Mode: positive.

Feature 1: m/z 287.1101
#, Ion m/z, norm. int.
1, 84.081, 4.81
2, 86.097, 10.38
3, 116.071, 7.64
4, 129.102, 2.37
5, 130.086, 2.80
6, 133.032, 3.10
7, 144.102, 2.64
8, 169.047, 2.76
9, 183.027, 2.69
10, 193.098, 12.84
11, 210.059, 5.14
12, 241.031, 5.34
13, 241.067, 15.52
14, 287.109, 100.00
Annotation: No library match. No formula scored well. Low-mass fragments fit 144.102 C7H14NO2+, 130.086 C6H12NO2+, 116.071 C5H10NO2+, 86.097 C5H12N+, 84.081 C5H10N+. Observed at 2.0 min.

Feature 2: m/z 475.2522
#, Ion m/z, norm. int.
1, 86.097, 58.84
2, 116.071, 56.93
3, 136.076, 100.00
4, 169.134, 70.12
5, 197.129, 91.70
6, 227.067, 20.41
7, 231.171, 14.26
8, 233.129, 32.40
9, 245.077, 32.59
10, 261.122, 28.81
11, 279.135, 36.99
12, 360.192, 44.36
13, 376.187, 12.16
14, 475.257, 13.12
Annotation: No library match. Tentative formulas, best first: C19H35N6O8+ 0.08. Low-mass fragments fit 169.134 C9H17N2O+, 136.076 C8H10NO+, 116.071 C5H10NO2+, 86.097 C5H12N+. Observed at 2.1 min.

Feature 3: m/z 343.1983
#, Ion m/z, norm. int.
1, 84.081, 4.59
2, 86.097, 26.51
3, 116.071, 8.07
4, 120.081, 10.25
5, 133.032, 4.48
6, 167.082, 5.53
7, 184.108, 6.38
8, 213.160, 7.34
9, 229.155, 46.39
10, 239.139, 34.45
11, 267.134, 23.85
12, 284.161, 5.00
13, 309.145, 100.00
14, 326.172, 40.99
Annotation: Ion formula probably C15H27N4O5+. Estimated probability 0.77. Observed at 2.1 min.
Fragment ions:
  84.081 = C5H10N+
  86.097 = C5H12N+
  116.071 = C5H10NO2+
  120.081 = C8H10N+
  167.082 = C8H11N2O2+ (loss of C7H16N2O3)
  184.108 = C8H14N3O2+ (loss of C7H13NO3)
  213.160 = C11H21N2O2+ (loss of C4H6N2O3)
  229.155 = C11H21N2O3+ (loss of C4H6N2O2)
  239.139 = C12H19N2O3+ (loss of C3H8N2O2)
  267.134 = C13H19N2O4+ (loss of C2H8N2O)
  284.161 = C13H22N3O4+ (loss of C2H5NO)
  326.172 = C15H24N3O5+ (loss of NH3)

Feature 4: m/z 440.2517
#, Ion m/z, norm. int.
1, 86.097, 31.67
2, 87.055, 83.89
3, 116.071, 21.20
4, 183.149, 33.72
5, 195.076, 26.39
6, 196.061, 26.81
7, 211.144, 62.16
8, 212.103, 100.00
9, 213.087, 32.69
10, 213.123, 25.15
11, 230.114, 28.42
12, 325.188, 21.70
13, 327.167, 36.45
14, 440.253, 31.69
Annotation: Ion formula probably C20H34N5O6+. This scan alone may not settle the call. Estimated probability 0.51. Observed at 2.0 min.
Fragment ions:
  86.097 = C5H12N+
  87.055 = C3H7N2O+
  116.071 = C5H10NO2+
  183.149 = C10H19N2O+
  195.076 = C9H11N2O3+
  196.061 = C9H10NO4+
  211.144 = C11H19N2O2+
  212.103 = C9H14N3O3+
  213.087 = C9H13N2O4+
  213.123 = C10H17N2O3+
  230.114 = C9H16N3O4+
  325.188 = C15H25N4O4+ (loss of C5H9NO2)
  327.167 = C14H23N4O5+ (loss of C6H11NO)
  440.253 = precursor

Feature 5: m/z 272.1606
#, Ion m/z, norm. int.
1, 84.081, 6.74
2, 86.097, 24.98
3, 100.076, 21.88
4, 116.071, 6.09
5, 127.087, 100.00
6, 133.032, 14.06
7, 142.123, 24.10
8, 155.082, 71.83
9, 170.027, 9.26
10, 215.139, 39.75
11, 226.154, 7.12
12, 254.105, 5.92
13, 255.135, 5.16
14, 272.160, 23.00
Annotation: [M+H]+ of C12H21N3O4; a weak lead is Gly-Pro-Val, CC(C)C(NC(=O)C1CCCN1C(=O)CN)C(=O)O or something close to it. Estimated probability 0.52. Observed at 2.0 min.
Fragment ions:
  84.081 = C5H10N+ (loss of C7H12N2O4)
  86.097 = C5H12N+ (loss of C7H10N2O4)
  100.076 = C5H10NO+ (loss of C7H12N2O3)
  116.071 = C5H10NO2+ (loss of C7H12N2O2)
  127.087 = C6H11N2O+ (loss of C6H11NO3)
  142.123 = C8H16NO+ (loss of C4H6N2O3)
  155.082 = C7H11N2O2+ (loss of C5H11NO2)
  215.139 = C10H19N2O3+ (loss of C2H3NO)
  226.154 = C11H20N3O2+ (loss of CH2O2)
  255.135 = C12H19N2O4+ (loss of NH3)
  272.160 = precursor
Possible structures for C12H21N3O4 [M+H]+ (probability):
  Gly-Pro-Val, CC(C)C(NC(=O)C1CCCN1C(=O)CN)C(=O)O: 0.40
  none of these: 0.60

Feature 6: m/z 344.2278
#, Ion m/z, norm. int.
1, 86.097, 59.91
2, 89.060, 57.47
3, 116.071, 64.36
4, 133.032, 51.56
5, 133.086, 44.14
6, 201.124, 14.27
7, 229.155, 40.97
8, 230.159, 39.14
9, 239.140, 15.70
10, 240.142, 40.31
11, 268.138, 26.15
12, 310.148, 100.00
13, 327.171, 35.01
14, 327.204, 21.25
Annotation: Ion formula C14H34NO8+; adduct and structure open. This scan alone may not settle the call. Observed at 2.1 min.

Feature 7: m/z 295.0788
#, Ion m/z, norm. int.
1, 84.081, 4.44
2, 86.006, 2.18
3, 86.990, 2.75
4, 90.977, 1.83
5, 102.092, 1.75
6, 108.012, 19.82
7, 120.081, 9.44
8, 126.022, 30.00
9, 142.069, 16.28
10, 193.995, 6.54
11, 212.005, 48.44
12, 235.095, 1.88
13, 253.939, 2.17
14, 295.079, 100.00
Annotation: [M+H]+ of C10H18N2O4S2; best candidate, uncertain: CCC(C)C1=NC(C(=O)NCCS(=O)(=O)O)CS1. Estimated probability 0.50. Observed at 2.2 min.
Fragment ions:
  84.081 = C5H10N+
  86.006 = C3H4NS+
  86.990 = C3H3OS+
  108.012 = C2H6NO2S+ (loss of C8H13NO2S)
  120.081 = C8H10N+ (loss of C2H9NO4S2)
  126.022 = C2H8NO3S+ (loss of C8H11NOS)
  142.069 = C7H12NS+ (loss of C3H7NO4S)
  193.995 = C5H8NO3S2+ (loss of C5H11NO)
  212.005 = C5H10NO4S2+ (loss of C5H9N)
  295.079 = precursor
Possible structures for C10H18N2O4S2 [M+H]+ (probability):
  CCC(C)C1=NC(C(=O)NCCS(=O)(=O)O)CS1: 0.50
  none of these: 0.50

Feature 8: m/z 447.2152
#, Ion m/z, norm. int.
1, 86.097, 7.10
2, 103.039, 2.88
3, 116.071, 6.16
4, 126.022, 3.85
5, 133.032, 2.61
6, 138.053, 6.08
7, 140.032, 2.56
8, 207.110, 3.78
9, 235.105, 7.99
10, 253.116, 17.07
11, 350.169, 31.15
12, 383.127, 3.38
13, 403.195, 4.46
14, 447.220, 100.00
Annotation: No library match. No formula scored well. Low-mass fragments fit 116.071 C5H10NO2+, 103.039 C4H7O3+, 86.097 C5H12N+. Observed at 2.2 min.

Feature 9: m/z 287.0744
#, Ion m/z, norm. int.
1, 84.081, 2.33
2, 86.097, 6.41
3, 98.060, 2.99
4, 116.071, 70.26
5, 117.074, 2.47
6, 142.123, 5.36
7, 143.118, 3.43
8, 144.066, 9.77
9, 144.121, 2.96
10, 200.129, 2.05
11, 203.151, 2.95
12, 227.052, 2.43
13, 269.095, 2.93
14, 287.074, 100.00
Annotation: Ion formula probably C10H16NaO8+. Another ion of the same compound would help confirm this. Observed at 2.0 min.

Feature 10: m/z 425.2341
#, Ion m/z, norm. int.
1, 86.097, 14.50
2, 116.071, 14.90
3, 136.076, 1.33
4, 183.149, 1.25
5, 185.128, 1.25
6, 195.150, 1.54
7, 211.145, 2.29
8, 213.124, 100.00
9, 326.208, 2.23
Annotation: Possibly a dimer of the ion at 213.124. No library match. No formula scored well. Low-mass fragments fit 116.071 C5H10NO2+, 86.097 C5H12N+. Observed at 2.1 min.

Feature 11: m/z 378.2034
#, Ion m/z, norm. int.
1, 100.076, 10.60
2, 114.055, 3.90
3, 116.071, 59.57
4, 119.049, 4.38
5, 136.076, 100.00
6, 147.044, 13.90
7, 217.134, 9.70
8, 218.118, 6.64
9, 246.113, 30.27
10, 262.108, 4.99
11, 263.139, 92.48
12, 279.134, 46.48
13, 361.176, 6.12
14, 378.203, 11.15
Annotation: [M+H]+ of C19H27N3O5; a weak lead is Val-Tyr-Pro, CC(C)C(N)C(=O)NC(Cc1ccc(O)cc1)C(=O)N1CCCC1C(=O)O or something close to it. Estimated probability 0.52. Observed at 2.0 min.
Fragment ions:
  100.076 = C5H10NO+
  116.071 = C5H10NO2+
  119.049 = C8H7O+
  136.076 = C8H10NO+
  147.044 = C9H7O2+
  217.134 = C13H17N2O+ (loss of C6H11NO4)
  218.118 = C13H16NO2+ (loss of C6H12N2O3)
  246.113 = C14H16NO3+ (loss of C5H12N2O2)
  262.108 = C14H16NO4+ (loss of C5H12N2O)
  263.139 = C14H19N2O3+ (loss of C5H9NO2)
  279.134 = C14H19N2O4+ (loss of C5H9NO)
  361.176 = C19H25N2O5+ (loss of NH3)
  378.203 = precursor
Possible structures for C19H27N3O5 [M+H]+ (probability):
  Val-Tyr-Pro, CC(C)C(N)C(=O)NC(Cc1ccc(O)cc1)C(=O)N1CCCC1C(=O)O: 0.13
  NCCCCC(=O)NC(Cc1ccc(O)cc1)C(=O)N1CCCC1C(=O)O (in silico): 0.11
  Tyr-Val-Pro, CC(C)C(NC(=O)C(N)Cc1ccc(O)cc1)C(=O)N1CCCC1C(=O)O: 0.07
  none of these: 0.69

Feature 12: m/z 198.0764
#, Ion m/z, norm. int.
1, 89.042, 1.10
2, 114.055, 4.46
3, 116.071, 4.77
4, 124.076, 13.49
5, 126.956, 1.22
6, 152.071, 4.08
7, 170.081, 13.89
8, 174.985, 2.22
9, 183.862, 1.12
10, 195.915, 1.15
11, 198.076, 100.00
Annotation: [M+H-H2O]+ of C9H13NO5, probably Succinyl-L-proline, O=C(O)CCC(=O)N1CCCC1C(=O)O. Estimated probability 0.81. Observed at 0.9 min.
Fragment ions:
  114.055 = C5H8NO2+ (piece *N1CCCC1C(=O)O)
  116.071 = C5H10NO2+ (piece *N1CCCC1C(=O)O)
  124.076 = C7H10NO+ (loss of C2H2O3)
  152.071 = C8H10NO2+ (loss of CH2O2)
  170.081 = C8H12NO3+ (loss of CO)
  198.076 = precursor
Possible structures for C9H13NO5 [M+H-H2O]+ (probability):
  Succinyl-L-proline, O=C(O)CCC(=O)N1CCCC1C(=O)O: 0.81
  none of these: 0.19

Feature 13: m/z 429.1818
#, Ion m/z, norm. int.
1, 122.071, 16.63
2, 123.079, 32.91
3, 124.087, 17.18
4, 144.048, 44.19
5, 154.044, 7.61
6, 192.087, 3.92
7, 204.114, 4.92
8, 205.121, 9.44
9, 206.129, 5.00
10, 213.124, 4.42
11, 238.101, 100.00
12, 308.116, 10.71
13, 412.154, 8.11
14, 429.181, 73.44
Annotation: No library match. Tentative formulas, best first: C18H29N4O6S+ 0.31. Low-mass fragments fit 124.087 C6H10N3+, 122.071 C6H8N3+. Observed at 0.7 min.

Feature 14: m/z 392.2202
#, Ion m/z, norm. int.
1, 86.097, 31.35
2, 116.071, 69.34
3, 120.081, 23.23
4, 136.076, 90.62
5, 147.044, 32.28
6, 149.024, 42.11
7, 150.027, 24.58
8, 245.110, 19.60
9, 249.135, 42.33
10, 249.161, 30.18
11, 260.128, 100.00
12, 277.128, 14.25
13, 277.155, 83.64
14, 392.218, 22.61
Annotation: [M+H]+ of C20H29N3O5; a weak lead is Leu-Tyr-Pro, CC(C)CC(N)C(=O)NC(Cc1ccc(O)cc1)C(=O)N1CCCC1C(=O)O or something close to it. Estimated probability 0.51. Observed at 2.1 min.
Fragment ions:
  86.097 = C5H12N+
  116.071 = C5H10NO2+
  120.081 = C8H10N+
  136.076 = C8H10NO+
  147.044 = C9H7O2+
  149.024 = C8H5O3+
  249.161 = C14H21N2O2+ (loss of C6H9NO3)
  260.128 = C15H18NO3+ (loss of C5H12N2O2)
  277.155 = C15H21N2O3+ (loss of C5H9NO2)
  392.218 = precursor
Possible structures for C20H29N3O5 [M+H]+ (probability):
  Leu-Tyr-Pro, CC(C)CC(N)C(=O)NC(Cc1ccc(O)cc1)C(=O)N1CCCC1C(=O)O: 0.08
  Ile-Tyr-Pro, CCC(C)C(N)C(=O)NC(Cc1ccc(O)cc1)C(=O)N1CCCC1C(=O)O: 0.05
  Tyr-Ile-Pro, CCC(C)C(NC(=O)C(N)Cc1ccc(O)cc1)C(=O)N1CCCC1C(=O)O: 0.04
  Tyr-Leu-Pro, CC(C)CC(NC(=O)C(N)Cc1ccc(O)cc1)C(=O)N1CCCC1C(=O)O: 0.04
  NCCCCCC(=O)NC(Cc1ccc(O)cc1)C(=O)N1CCCC1C(=O)O (in silico): 0.03
  none of these: 0.76

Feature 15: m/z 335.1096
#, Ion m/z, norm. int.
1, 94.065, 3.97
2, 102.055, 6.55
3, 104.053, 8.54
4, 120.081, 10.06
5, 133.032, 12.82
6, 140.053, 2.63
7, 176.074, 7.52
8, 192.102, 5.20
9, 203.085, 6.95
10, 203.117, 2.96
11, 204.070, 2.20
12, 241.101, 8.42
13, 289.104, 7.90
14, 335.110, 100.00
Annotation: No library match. Tentative formulas, best first: C13H23N2O4S2+ 0.83. If right, neutral C13H22N2O4S2, [M+H]+. Assuming C13H23N2O4S2+: fragment formulas: 289.104 C12H21N2O2S2+, 241.101 C11H17N2O2S+, 204.070 C8H14NO3S+, 203.117 C12H15N2O+, 203.085 C8H15N2O2S+, 192.102 C11H14NO2+, 176.074 C7H14NO2S+, 140.053 C7H10NS+, 133.032 C5H9O2S+, 120.081 C8H10N+, 104.053 C4H10NS+, 102.055 C4H8NO2+, 94.065 C6H8N+. Precursor loses CH2O2 to 289.104. Observed at 2.2 min.

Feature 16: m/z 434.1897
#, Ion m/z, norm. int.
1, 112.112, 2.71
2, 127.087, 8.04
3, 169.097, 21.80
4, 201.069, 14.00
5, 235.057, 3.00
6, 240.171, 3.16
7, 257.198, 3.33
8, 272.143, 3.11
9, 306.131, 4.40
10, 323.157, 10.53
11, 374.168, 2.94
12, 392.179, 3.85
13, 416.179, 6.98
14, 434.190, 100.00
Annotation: C17H32N5O4S2+; most likely C17H31N5O4S2 as [M+H]+. No structure assigned. Likely class: Carboxylic acids and derivatives. Estimated probability 0.86. Observed at 0.7 min.
Fragment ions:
  112.112 = C7H14N+
  127.087 = C6H11N2O+
  169.097 = C8H13N2O2+
  240.171 = C12H22N3O2+ (loss of C5H10N2O2S2)
  257.198 = C12H25N4O2+ (loss of C5H7NO2S2)
  272.143 = C12H22N3O2S+ (loss of C5H10N2O2S)
  306.131 = C12H24N3O2S2+ (loss of C5H8N2O2)
  323.157 = C12H27N4O2S2+ (loss of C5H5NO2)
  374.168 = C15H28N5O2S2+ (loss of C2H4O2)
  392.179 = C15H30N5O3S2+ (loss of C2H2O)
  416.179 = C17H30N5O3S2+ (loss of H2O)
  434.190 = precursor

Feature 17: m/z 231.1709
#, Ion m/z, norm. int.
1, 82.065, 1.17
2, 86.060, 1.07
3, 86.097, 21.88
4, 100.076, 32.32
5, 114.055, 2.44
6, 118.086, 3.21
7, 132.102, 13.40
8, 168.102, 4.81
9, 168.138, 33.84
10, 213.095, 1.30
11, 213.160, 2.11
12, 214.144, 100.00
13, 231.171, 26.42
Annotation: [M+H]+ of C11H22N2O3; a weak lead is 2-(5-aminopentanoylamino)-4-methylpentanoic acid, CC(C)CC(NC(=O)CCCCN)C(=O)O or something close to it. Estimated probability 0.64. Observed at 2.0 min.
Fragment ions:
  86.097 = C5H12N+ (loss of C6H11NO3)
  100.076 = C5H10NO+ (loss of C6H13NO2)
  132.102 = C6H14NO2+ (loss of C5H9NO)
  168.102 = C9H14NO2+ (loss of C2H9NO)
  168.138 = C10H18NO+ (loss of CH5NO2)
  214.144 = C11H20NO3+ (loss of NH3)
  231.171 = precursor
Possible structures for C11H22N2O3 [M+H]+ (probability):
  2-(5-aminopentanoylamino)-4-methylpentanoic acid, CC(C)CC(NC(=O)CCCCN)C(=O)O: 0.64
  none of these: 0.36

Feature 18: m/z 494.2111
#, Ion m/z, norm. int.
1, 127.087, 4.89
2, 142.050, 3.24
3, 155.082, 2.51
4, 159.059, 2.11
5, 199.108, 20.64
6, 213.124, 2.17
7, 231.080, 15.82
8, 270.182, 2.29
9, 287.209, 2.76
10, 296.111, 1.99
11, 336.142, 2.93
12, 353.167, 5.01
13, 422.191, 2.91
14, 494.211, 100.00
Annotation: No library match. Tentative formulas, best first: C27H32N3O4S+ 0.80. If right, neutral C27H31N3O4S, [M+H]+. Assuming C27H32N3O4S+: main product ions: 422.191 C24H28N3O2S+, 336.142 C21H22NOS+, 296.111 C18H18NOS+, 270.182 C13H24N3O3+, 213.124 C10H17N2O3+, 199.108 C9H15N2O3+, 159.059 C6H11N2OS+, 155.082 C7H11N2O2+, 142.050 C6H8NO3+, 127.087 C6H11N2O+. Observed at 0.7 min.

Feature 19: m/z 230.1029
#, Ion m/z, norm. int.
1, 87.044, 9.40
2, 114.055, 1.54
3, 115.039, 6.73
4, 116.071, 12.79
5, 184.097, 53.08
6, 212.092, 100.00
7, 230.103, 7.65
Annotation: [M+H]+ of C10H15NO5, probably 1-(4-carboxybutanoyl)pyrrolidine-2-carboxylic acid, O=C(O)CCCC(=O)N1CCCC1C(=O)O. Estimated probability 0.72. Observed at 2.0 min.
Fragment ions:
  87.044 = C4H7O2+ (piece *CCCC(=O)O)
  115.039 = C5H7O3+ (piece *C(=O)CCCC(=O)O)
  116.071 = C5H10NO2+ (piece *N1CCCC1C(=O)O)
  184.097 = C9H14NO3+ (loss of CH2O2)
  212.092 = C10H14NO4+ (loss of H2O)
  230.103 = precursor
Possible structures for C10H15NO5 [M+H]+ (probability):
  1-(4-carboxybutanoyl)pyrrolidine-2-carboxylic acid, O=C(O)CCCC(=O)N1CCCC1C(=O)O: 0.72
  1-[(3R)-3-carboxybutanoyl]pyrrolidine-2-carboxylic acid, CC(CC(=O)N1CCCC1C(=O)O)C(=O)O: 0.03
  none of these: 0.25

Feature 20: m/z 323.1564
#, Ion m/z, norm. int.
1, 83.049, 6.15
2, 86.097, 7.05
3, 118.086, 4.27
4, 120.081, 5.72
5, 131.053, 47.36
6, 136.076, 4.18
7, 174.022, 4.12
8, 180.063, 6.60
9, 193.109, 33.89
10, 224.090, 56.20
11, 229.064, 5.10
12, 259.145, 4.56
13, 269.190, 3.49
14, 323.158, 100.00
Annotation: Ion formula probably C14H24N2NaO5+. Estimated probability 0.61. Observed at 2.1 min.
Fragment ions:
  83.049 = C5H7O+
  86.097 = C5H12N+
  118.086 = C5H12NO2+
  120.081 = C8H10N+
  136.076 = C8H10NO+ (loss of C6H14NNaO4)
  180.063 = C7H11NNaO3+ (loss of C7H13NO2)
  224.090 = C9H15NNaO4+ (loss of C5H9NO)
  323.158 = precursor

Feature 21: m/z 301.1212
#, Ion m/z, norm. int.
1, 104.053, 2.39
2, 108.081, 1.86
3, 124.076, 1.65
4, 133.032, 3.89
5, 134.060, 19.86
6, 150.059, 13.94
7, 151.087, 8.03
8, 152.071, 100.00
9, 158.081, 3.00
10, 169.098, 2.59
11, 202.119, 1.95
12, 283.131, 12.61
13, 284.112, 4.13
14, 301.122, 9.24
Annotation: [M+H]+ of C13H20N2O4S; best candidate, uncertain: CSCCC(NCc1c(CO)cnc(C)c1O)C(=O)O. Estimated probability 0.70. Observed at 0.7 min.
Fragment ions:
  134.060 = C8H8NO+ (loss of C5H13NO3S)
  150.059 = C5H12NO2S+ (loss of C8H9NO2)
  151.087 = C8H11N2O+ (loss of C5H10O3S)
  152.071 = C8H10NO2+ (loss of C5H11NO2S)
  301.122 = precursor
Possible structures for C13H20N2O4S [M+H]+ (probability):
  CSCCC(NCc1c(CO)cnc(C)c1O)C(=O)O: 0.70
  none of these: 0.30

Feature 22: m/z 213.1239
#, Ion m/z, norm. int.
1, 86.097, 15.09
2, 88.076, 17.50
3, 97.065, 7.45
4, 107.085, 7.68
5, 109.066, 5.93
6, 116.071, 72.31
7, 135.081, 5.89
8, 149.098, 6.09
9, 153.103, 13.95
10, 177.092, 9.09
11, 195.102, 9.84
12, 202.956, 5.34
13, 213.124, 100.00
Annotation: [M+H]+ of C10H16N2O3; a weak lead is Pro-Pro, O=C(O)C1CCCN1C(=O)C1CCCN1 or something close to it. Estimated probability 0.54. Observed at 2.1 min.
Fragment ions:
  86.097 = C5H12N+ (loss of C5H5NO3)
  88.076 = C4H10NO+ (loss of C6H7NO2)
  97.065 = C6H9O+ (loss of C4H8N2O2)
  107.085 = C8H11+ (loss of C2H6N2O3)
  116.071 = C5H10NO2+ (loss of C5H7NO)
  135.081 = C9H11O+ (loss of CH6N2O2)
  153.103 = C8H13N2O+ (loss of C2H4O2)
  213.124 = precursor
Possible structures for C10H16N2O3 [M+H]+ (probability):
  Pro-Pro, O=C(O)C1CCCN1C(=O)C1CCCN1: 0.54
  none of these: 0.46

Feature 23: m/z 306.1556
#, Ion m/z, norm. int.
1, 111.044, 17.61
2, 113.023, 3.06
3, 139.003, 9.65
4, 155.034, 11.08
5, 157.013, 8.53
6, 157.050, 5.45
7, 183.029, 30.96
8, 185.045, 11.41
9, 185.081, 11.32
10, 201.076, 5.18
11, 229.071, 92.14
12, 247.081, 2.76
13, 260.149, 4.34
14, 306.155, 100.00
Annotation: Ion formula probably C13H24NO7+. Estimated probability 0.81. Observed at 0.8 min.
Fragment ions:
  111.044 = C6H7O2+ (loss of C7H17NO5)
  155.034 = C7H7O4+ (loss of C6H17NO3)
  157.013 = C6H5O5+ (loss of C7H19NO2)
  157.050 = C7H9O4+ (loss of C6H15NO3)
  185.081 = C9H13O4+ (loss of C4H11NO3)
  201.076 = C9H13O5+ (loss of C4H11NO2)
  229.071 = C10H13O6+ (loss of C3H11NO)
  260.149 = C12H22NO5+ (loss of CH2O2)
  306.155 = precursor

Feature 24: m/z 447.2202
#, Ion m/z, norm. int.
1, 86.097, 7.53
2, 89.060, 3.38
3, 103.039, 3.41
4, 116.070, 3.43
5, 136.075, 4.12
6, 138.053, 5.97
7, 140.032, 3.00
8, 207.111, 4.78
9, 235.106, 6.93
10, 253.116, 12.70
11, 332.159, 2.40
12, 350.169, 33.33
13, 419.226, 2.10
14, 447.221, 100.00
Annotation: C20H32N4NaO6+; most likely C20H32N4O6 as [M+Na]+. No structure assigned. Likely class: Polypeptides. This scan alone may not settle the call. Estimated probability 0.90. Observed at 2.2 min.
Fragment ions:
  86.097 = C5H12N+
  89.060 = C4H9O2+
  103.039 = C4H7O3+
  116.070 = C5H10NO2+
  136.075 = C8H10NO+
  138.053 = C5H9NNaO2+
  140.032 = C4H7NNaO3+
  207.111 = C9H16N2NaO2+
  235.106 = C10H16N2NaO3+
  253.116 = C10H18N2NaO4+ (loss of C10H14N2O2)
  332.159 = C15H23N3NaO4+ (loss of C5H9NO2)
  350.169 = C15H25N3NaO5+ (loss of C5H7NO)
  419.226 = C19H32N4NaO5+ (loss of CO)
  447.221 = precursor

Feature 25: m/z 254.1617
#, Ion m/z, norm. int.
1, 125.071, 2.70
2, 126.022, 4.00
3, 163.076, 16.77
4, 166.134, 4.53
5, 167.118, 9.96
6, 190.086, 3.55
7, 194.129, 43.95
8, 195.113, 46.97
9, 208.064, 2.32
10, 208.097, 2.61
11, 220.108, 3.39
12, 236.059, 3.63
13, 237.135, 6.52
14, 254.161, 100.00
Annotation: [M+H]+ of C11H19N5O2; a weak lead is Verpacamide A, NC(N)=NCCCC1NC(=O)C2CCCN2C1=O or something close to it. Estimated probability 0.56. Observed at 0.7 min.
Fragment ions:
  125.071 = C6H9N2O+ (loss of C5H11N3O)
  166.134 = C9H16N3+ (loss of C2H4N2O2)
  167.118 = C9H15N2O+ (loss of C2H5N3O)
  194.129 = C10H16N3O+ (loss of CH4N2O)
  195.113 = C10H15N2O2+ (loss of CH5N3)
  237.135 = C11H17N4O2+ (loss of NH3)
  254.161 = precursor
Possible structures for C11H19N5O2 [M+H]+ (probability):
  Verpacamide A, NC(N)=NCCCC1NC(=O)C2CCCN2C1=O: 0.56
  none of these: 0.44

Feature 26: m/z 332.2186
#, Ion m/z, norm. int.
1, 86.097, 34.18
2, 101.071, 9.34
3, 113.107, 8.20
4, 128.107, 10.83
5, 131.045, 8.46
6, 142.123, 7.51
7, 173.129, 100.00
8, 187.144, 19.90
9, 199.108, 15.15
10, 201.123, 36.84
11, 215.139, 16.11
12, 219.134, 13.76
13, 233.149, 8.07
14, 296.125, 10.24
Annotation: C15H30N3O5+; most likely C15H29N3O5 as [M+H]+. No structure assigned. Estimated probability 0.95. Observed at 2.1 min.
Fragment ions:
  86.097 = C5H12N+
  101.071 = C4H9N2O+
  113.107 = C6H13N2+
  128.107 = C7H14NO+
  131.045 = C4H7N2O3+
  142.123 = C8H16NO+ (loss of C7H14N2O4)
  173.129 = C8H17N2O2+ (loss of C7H13NO3)
  187.144 = C9H19N2O2+ (loss of C6H11NO3)
  199.108 = C9H15N2O3+ (loss of C6H15NO2)
  201.123 = C9H17N2O3+ (loss of C6H13NO2)
  215.139 = C10H19N2O3+ (loss of C5H11NO2)
  219.134 = C9H19N2O4+ (loss of C6H11NO)
  233.149 = C10H21N2O4+ (loss of C5H9NO)
Possible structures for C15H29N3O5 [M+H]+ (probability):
  Thr-Val-Leu, CC(C)CC(NC(=O)C(NC(=O)C(N)C(C)O)C(C)C)C(=O)O: 0.20
  Thr-Val-Ile, CCC(C)C(NC(=O)C(NC(=O)C(N)C(C)O)C(C)C)C(=O)O: 0.14
  none of these: 0.66

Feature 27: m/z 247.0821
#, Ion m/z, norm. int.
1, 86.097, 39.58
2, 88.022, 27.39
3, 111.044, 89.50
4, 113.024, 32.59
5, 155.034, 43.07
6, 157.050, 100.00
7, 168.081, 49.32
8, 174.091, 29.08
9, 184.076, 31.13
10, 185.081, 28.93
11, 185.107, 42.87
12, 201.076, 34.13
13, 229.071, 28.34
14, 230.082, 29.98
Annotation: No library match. No formula scored well. Precursor loses H2O to 229.071, CH2O2 to 201.076. Low-mass fragments fit 157.050 C7H9O4+, 155.034 C7H7O4+, 113.024 C5H5O3+, 111.044 C6H7O2+. Observed at 2.1 min.

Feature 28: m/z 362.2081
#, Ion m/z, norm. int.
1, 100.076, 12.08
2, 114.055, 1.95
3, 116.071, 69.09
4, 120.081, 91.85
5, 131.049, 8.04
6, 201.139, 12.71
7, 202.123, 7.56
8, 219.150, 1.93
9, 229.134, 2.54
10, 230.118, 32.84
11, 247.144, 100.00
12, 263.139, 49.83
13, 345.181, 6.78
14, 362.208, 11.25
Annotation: [M+H]+ of C19H27N3O4; a weak lead is Val-Phe-Pro, CC(C)C(N)C(=O)NC(Cc1ccccc1)C(=O)N1CCCC1C(=O)O or something close to it. Estimated probability 0.52. Observed at 2.2 min.
Fragment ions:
  100.076 = C5H10NO+
  116.071 = C5H10NO2+
  120.081 = C8H10N+
  131.049 = C9H7O+
  201.139 = C13H17N2+ (loss of C6H11NO4)
  202.123 = C13H16NO+ (loss of C6H12N2O3)
  230.118 = C14H16NO2+ (loss of C5H12N2O2)
  247.144 = C14H19N2O2+ (loss of C5H9NO2)
  263.139 = C14H19N2O3+ (loss of C5H9NO)
  345.181 = C19H25N2O4+ (loss of NH3)
  362.208 = precursor

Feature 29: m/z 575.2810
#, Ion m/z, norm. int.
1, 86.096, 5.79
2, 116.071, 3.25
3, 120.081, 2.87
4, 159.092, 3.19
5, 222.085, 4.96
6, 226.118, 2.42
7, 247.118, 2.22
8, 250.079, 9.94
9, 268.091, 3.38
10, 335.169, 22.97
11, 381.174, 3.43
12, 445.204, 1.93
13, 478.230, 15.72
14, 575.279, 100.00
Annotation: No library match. No formula scored well. Low-mass fragments fit 159.092 C10H11N2+, 120.081 C8H10N+, 116.071 C5H10NO2+, 86.096 C5H12N+. Observed at 2.1 min.

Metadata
Species: Mus musculus
MS platform: Q Exactive
Material: feces
Title: IHCair BSH mouse fecal QE
